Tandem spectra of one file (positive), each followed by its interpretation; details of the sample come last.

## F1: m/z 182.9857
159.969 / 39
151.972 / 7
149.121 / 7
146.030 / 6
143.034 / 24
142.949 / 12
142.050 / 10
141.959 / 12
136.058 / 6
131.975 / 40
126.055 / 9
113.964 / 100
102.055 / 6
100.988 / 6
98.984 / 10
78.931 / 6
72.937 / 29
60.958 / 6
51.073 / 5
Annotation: Reads as inorganic or metal-containing ion. Confidence 0.80. RT = 7.8 min

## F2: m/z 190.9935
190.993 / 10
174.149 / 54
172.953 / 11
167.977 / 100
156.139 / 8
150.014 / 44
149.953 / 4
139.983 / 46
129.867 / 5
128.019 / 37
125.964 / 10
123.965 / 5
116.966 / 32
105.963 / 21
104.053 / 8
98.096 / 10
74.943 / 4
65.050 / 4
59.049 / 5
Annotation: Reads as inorganic or metal-containing ion. Confidence 0.80. RT = 8.0 min

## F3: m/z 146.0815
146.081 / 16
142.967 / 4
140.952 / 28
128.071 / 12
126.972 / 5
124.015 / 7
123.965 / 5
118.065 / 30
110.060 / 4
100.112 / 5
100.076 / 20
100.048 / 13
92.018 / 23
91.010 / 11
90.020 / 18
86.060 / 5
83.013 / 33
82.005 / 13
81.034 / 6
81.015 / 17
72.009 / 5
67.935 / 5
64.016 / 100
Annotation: Losses from the precursor: H2O to 128.071, CH2O2 to 100.076, C4H8 to 90.020. Fragments: 100.076 C5H10NO+, 90.020 C2H4NO3+, 83.013 C4H3O2+. Ion formula probably C6H12NO3+. Confidence 0.52. RT = 8.0 min

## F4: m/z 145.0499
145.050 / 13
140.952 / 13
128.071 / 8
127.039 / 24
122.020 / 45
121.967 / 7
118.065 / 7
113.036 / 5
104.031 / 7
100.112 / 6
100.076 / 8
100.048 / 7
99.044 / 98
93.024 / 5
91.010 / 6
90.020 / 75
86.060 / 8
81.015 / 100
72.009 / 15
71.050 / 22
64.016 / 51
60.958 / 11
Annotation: Losses from the precursor: H2O to 127.039, CH2O2 to 99.044, C2H2O3 to 71.050. Assigned ions: 127.039 C6H7O3+, 99.044 C5H7O2+, 71.050 C4H7O+. The ion is C6H9O4+. Much of the strong signal is not assigned to this ion. RT = 7.9 min

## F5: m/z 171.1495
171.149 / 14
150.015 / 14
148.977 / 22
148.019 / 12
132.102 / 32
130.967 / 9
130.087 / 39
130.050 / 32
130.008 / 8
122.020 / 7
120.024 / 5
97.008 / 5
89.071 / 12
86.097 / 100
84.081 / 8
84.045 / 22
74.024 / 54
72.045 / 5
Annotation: Ion formula probably C9H19N2O+. This spectrum alone may not be enough to confirm it. Much of the strong signal is not assigned to this ion. RT = 7.9 min

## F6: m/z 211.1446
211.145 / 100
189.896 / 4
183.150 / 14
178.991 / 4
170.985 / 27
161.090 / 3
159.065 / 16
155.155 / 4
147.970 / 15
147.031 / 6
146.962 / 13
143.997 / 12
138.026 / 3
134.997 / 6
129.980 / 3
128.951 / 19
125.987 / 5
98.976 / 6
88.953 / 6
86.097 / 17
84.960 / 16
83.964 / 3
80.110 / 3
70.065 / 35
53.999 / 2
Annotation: Losses from the precursor: CO to 183.150. Assigned ions: 183.150 C10H19N2O+, 155.155 C9H19N2+, 86.097 C5H12N+, 70.065 C4H8N+. C11H19N2O2+; most likely C11H18N2O2 as [M+H]+. No structure assigned. RT = 7.8 min

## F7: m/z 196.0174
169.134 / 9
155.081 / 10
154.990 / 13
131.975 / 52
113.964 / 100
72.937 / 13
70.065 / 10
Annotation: Reads as inorganic or metal-containing ion. Confidence 0.80. RT = 8.1 min

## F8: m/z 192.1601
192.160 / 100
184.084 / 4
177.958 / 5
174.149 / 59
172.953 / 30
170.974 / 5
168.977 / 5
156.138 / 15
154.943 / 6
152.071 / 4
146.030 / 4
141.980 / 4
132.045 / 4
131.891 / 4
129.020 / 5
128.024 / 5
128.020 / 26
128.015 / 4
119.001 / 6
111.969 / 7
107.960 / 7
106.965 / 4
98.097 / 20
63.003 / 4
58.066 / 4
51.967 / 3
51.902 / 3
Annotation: Losses from the precursor: H2O to 174.149, 2 H2O to 156.138. Peaks explained: 174.149 C9H20NO2+, 156.138 C9H18NO+, 98.097 C6H12N+. C9H22NO3+; most likely C9H21NO3 as [M+H]+. No structure assigned. Confidence 0.81. RT = 7.9 min.
Chance of each structure for C9H21NO3 [M+H]+: Triisopropanolamine, CC(O)CN(CC(C)O)CC(C)O (0.23); not listed (0.77)

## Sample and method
Source: Staphylococcus aureus
Mass spectrometer: Q Exactive
Preparation in this study: Culture supernatants sampled every 30 min up to 210 min; reverse phase C18 LC-MS/MS, positive electrospray, Q Exactive.
Material: culture supernatant
Method: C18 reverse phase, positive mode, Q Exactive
Time: 150 min
Medium: RPMI + 10% LB
Study: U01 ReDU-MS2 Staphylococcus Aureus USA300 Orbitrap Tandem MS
